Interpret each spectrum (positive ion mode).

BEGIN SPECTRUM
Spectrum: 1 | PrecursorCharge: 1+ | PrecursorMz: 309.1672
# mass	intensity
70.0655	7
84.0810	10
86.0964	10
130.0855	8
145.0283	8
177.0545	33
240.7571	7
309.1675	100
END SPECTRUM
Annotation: Low-mass fragments fit 86.0964 C5H12N+, 84.0810 C5H10N+, 70.0655 C4H8N+. Commonly read as 86.0964 (leucine or isoleucine immonium), 84.0810 (lysine or pipecolate immonium), 70.0655 (proline immonium), though other structures fit. Observed at 134 s.

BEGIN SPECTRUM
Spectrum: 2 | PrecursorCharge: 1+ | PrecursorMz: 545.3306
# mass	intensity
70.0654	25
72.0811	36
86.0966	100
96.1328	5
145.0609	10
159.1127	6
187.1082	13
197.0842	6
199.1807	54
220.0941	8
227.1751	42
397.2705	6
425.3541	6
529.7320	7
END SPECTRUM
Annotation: Tentative composition C24H45N6O8+. Estimated probability 0.69. Observed at 135 s.
Annotated peaks: 227.1751 C12H23N2O2+; 220.0941 C7H14N3O5+; 199.1807 C11H23N2O+; 187.1082 C8H15N2O3+; 159.1127 C7H15N2O2+; 145.0609 C5H9N2O3+; 86.0966 C5H12N+; 72.0811 C4H10N+; 70.0654 C4H8N+

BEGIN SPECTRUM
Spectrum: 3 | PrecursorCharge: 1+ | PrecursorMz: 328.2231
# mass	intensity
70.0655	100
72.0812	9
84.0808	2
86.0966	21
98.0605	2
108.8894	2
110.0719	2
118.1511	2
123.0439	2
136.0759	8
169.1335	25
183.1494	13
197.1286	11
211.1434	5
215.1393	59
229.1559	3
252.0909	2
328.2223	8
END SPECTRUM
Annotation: Tentatively CCC(C)C(NC(=O)C1CCCN1C(=O)C(N)C(C)C)C(=O)O or a related isomer (C16H29N3O4, [M+H]+). Estimated probability 0.52. Observed at 137 s.
Chance of each structure for C16H29N3O4 [M+H]+: 0.28 Ile-Pro-Val, CCC(C)C(N)C(=O)N1CCCC1C(=O)NC(C(=O)O)C(C)C; 0.10 Leu-Pro-Val, CC(C)CC(N)C(=O)N1CCCC1C(=O)NC(C(=O)O)C(C)C; 0.03 CCC(C)C(NC(=O)C1CCCN1C(=O)C(N)C(C)C)C(=O)O; 0.59 other
Annotated peaks: 328.2223 precursor; 215.1393 C10H19N2O3+; 211.1434 C11H19N2O2+; 197.1286 C10H17N2O2+; 183.1494 C10H19N2O+; 169.1335 C9H17N2O+; 136.0759 C8H10NO+; 86.0966 C5H12N+; 72.0812 C4H10N+; 70.0655 C4H8N+

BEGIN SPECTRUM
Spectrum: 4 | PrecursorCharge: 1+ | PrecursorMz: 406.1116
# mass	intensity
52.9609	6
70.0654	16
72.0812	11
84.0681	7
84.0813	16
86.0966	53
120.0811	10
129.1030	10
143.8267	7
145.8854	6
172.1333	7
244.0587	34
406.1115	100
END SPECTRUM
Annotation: Neutral losses: C6H10O5 to 244.0587. Low-mass fragments fit 129.1030 C6H13N2O+, 120.0811 C8H10N+, 86.0966 C5H12N+, 84.0813 C5H10N+, 72.0812 C4H10N+, 70.0654 C4H8N+. Commonly read as 120.0811 (phenylalanine immonium), 86.0966 (leucine or isoleucine immonium), 84.0813 (lysine or pipecolate immonium), though other structures fit. Ranked ion formulas (unconfirmed): C13H21N5O8P+, score 0.11. Observed at 138 s.

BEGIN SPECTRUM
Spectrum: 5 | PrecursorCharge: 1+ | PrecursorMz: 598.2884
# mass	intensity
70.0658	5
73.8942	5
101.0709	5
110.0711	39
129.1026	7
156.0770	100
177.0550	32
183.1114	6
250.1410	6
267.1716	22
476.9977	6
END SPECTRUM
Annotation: Low-mass fragments fit 156.0770 C6H10N3O2+, 129.1026 C6H13N2O+, 110.0711 C5H8N3+, 70.0658 C4H8N+. Commonly read as 110.0711 (histidine immonium), though other structures fit. Observed at 140 s.

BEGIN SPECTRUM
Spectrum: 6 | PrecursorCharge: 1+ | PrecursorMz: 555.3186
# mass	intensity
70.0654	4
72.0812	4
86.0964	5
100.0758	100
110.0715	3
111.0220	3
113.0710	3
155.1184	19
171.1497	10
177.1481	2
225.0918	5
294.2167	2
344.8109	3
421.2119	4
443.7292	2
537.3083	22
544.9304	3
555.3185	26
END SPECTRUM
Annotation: Neutral losses: H2O to 537.3083. Low-mass fragments fit 171.1497 C9H19N2O+, 155.1184 C8H15N2O+, 100.0758 C5H10NO+. Ranked ion formulas (unconfirmed): C30H43N4O6+, score 0.21; C33H44N2NaO4+, score 0.18. Observed at 141 s.

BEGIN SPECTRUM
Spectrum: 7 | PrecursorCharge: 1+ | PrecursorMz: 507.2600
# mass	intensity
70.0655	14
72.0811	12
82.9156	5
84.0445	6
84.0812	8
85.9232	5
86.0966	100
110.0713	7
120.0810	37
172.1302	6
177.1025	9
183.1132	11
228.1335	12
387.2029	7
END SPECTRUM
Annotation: Low-mass fragments fit 120.0810 C8H10N+, 110.0713 C5H8N3+, 86.0966 C5H12N+, 84.0812 C5H10N+, 84.0445 C4H6NO+, 72.0811 C4H10N+, 70.0655 C4H8N+. Commonly read as 120.0810 (phenylalanine immonium), 86.0966 (leucine or isoleucine immonium), though other structures fit. Observed at 141 s.

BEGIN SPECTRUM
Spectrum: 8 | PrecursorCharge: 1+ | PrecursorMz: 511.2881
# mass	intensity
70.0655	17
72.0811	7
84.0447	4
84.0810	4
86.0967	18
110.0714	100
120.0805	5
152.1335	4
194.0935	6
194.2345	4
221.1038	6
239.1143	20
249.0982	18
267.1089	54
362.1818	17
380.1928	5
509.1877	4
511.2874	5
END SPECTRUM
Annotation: Tentative composition C23H39N6O7+. This spectrum alone may not be enough to confirm it. Estimated probability 0.52. Observed at 141 s.
Annotated peaks: 511.2874 precursor; 380.1928 C17H26N5O5+; 362.1818 C17H24N5O4+; 267.1089 C11H15N4O4+; 239.1143 C10H15N4O3+; 221.1038 C10H13N4O2+; 194.0935 C9H12N3O2+; 120.0805 C8H10N+; 110.0714 C5H8N3+; 86.0967 C5H12N+; 84.0810 C5H10N+; 84.0447 C4H6NO+; 72.0811 C4H10N+; 70.0655 C4H8N+

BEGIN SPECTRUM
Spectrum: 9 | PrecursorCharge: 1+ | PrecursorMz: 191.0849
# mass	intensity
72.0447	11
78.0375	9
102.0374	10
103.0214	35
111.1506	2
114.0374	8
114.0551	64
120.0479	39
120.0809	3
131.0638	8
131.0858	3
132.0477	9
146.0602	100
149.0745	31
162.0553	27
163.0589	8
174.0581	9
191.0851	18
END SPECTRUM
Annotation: Ion C7H15N2O2S+, likely [M+H]+ of C7H14N2O2S; structure open. Estimated probability 0.82. Observed at 142 s.
Chance of each structure for C7H14N2O2S [M+H]+: 0.24 S-[2-(3-aminopropanoylamino)ethyl] ethanethioate, CC(=O)SCCNC(=O)CCN; 0.05 3-acetamido-N-(2-sulfanylethyl)propanamide, CC(=O)NCCC(=O)NCCS; 0.04 CC(=O)NCCC(=O)SCCN (in silico); 0.67 other
Annotated peaks: 191.0851 precursor; 174.0581 C7H12NO2S+; 149.0745 C5H13N2OS+; 132.0477 C5H10NOS+; 131.0638 C5H11N2S+; 120.0479 C4H10NOS+; 114.0551 C5H8NO2+; 114.0374 C5H8NS+; 103.0214 C4H7OS+; 102.0374 C4H8NS+; 78.0375 C2H8NS+; 72.0447 C3H6NO+

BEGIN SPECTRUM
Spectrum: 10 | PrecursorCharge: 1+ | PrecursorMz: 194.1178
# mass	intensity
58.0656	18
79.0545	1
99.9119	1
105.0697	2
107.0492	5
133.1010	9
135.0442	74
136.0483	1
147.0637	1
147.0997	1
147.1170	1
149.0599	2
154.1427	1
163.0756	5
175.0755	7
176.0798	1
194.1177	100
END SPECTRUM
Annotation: [M]+ of C11H16NO2; best candidate, uncertain: (4-carboxyphenyl)methyl-trimethylazanium, C[N+](C)(C)Cc1ccc(C(=O)O)cc1. Estimated probability 0.56. Observed at 142 s.
Chance of each structure for C11H16NO2 [M]+: 0.56 (4-carboxyphenyl)methyl-trimethylazanium, C[N+](C)(C)Cc1ccc(C(=O)O)cc1; 0.06 (3-carboxyphenyl)methyl-trimethylazanium, C[N+](C)(C)Cc1cccc(C(=O)O)c1; 0.38 other
Annotated peaks: 194.1177 precursor; 163.0756 C10H11O2+; 135.0442 C8H7O2+; 133.1010 C10H13+; 107.0492 C7H7O+; 58.0656 C3H8N+

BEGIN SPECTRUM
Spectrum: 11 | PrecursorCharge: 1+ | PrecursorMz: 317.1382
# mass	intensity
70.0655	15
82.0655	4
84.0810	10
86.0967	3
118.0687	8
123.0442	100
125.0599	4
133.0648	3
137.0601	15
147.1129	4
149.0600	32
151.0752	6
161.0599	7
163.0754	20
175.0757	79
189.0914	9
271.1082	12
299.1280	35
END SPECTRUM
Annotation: Neutral losses: H2O to 299.1280. Low-mass fragments fit 123.0442 C7H7O2+, 84.0810 C5H10N+, 70.0655 C4H8N+. Observed at 143 s.

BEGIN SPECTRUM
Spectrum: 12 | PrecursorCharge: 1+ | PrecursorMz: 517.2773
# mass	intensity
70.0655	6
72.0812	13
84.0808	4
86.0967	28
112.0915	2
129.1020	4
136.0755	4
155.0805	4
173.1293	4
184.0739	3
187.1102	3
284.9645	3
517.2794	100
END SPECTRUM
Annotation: Tentative composition C28H38N4NaO4+. Another ion of the same compound would help confirm this. Estimated probability 0.72. Observed at 143 s.
Annotated peaks: 517.2794 precursor; 187.1102 C11H16NaO+; 184.0739 C10H11NNaO+; 173.1293 C8H17N2O2+; 136.0755 C8H10NO+; 129.1020 C6H13N2O+; 86.0967 C5H12N+; 84.0808 C5H10N+; 72.0812 C4H10N+; 70.0655 C4H8N+

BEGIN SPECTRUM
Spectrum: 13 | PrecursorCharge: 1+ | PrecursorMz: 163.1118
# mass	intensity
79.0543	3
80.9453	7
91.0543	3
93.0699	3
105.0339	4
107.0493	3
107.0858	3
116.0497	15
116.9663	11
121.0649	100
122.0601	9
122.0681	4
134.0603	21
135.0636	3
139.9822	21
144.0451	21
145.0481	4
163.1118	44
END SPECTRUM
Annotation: Ion C11H15O+, likely [M+H]+ of C11H14O; structure open. Estimated probability 0.85. Observed at 143 s.
Chance of each structure for C11H14O [M+H]+: 0.44 4'-Isopropylacetophenone, CC(=O)c1ccc(C(C)C)cc1; 0.56 other
Annotated peaks: 163.1118 precursor; 121.0649 C8H9O+; 105.0339 C7H5O+

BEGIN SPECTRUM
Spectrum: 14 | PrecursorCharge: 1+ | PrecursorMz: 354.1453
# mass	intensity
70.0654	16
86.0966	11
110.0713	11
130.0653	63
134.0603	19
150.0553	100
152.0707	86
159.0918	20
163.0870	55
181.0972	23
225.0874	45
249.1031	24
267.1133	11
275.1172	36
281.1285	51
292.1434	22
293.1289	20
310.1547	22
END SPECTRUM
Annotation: Ion C19H20N3O4+, likely [M+H]+ of C19H19N3O4; structure open. Estimated probability 0.87. Observed at 144 s.
Chance of each structure for C19H19N3O4 [M+H]+: 0.46 Cc1ncc(CO)c(C2NC(C(=O)O)Cc3c2[nH]c2ccccc32)c1O; 0.09 Cc1ncc(CO)c(C=NC(Cc2c[nH]c3ccccc23)C(=O)O)c1O; 0.03 O=C(O)C1=CC(=CC=NC(Cc2c[nH]c3ccccc23)C(=O)O)CCN1; 0.42 other
Annotated peaks: 310.1547 C18H20N3O2+; 293.1289 C18H17N2O2+; 281.1285 C17H17N2O2+; 275.1172 C18H15N2O+; 267.1133 C16H15N2O2+; 249.1031 C16H13N2O+; 225.0874 C10H13N2O4+; 181.0972 C9H13N2O2+; 163.0870 C9H11N2O+; 159.0918 C10H11N2+; 152.0707 C8H10NO2+; 150.0553 C8H8NO2+; 134.0603 C8H8NO+; 130.0653 C9H8N+; 110.0713 C5H8N3+; 86.0966 C5H12N+; 70.0654 C4H8N+

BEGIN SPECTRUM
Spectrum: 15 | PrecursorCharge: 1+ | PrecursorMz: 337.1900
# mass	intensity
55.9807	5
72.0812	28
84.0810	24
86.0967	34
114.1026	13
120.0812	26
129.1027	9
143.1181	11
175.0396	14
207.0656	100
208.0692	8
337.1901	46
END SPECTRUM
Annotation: Tentative composition C13H29N4O4S+. Another ion of the same compound would help confirm this. Estimated probability 0.55. Observed at 145 s.
Annotated peaks: 337.1901 precursor; 175.0396 C10H7O3+; 143.1181 C7H15N2O+; 129.1027 C6H13N2O+; 120.0812 C8H10N+; 114.1026 C5H12N3+; 86.0967 C5H12N+; 84.0810 C5H10N+; 72.0812 C4H10N+

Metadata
Sample origin: Mus musculus
Acquired on: Q Exactive
Study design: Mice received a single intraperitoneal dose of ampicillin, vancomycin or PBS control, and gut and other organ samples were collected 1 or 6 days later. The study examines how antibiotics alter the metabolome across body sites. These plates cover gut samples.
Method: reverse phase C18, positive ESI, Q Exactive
Extract: methanol-water (1:1)
Study: ABX 3D Mouse Plates 1-16
Repository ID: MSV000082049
